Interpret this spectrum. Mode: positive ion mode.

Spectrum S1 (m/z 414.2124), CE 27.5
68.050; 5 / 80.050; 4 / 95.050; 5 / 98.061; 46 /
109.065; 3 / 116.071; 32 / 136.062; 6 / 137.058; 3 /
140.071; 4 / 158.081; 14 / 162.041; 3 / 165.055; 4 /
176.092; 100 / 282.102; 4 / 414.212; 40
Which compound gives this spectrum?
Best ion formula, uncertain: C20H32NO8+.
Peak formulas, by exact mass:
  68.050 C4H6N+
  80.050 C5H6N+
  95.050 C6H7O+
  98.061 C5H8NO+
  116.071 C5H10NO2+
  158.081 C7H12NO3+
  165.055 C9H9O3+
  176.092 C7H14NO4+
  414.212 C20H32NO8+ precursor

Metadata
Study organism: Calliandra haematocephala
Instrument: Q Exactive
Project: Reference metabolome of Calliandra haematocephala, several tissues, redundant spectra removed
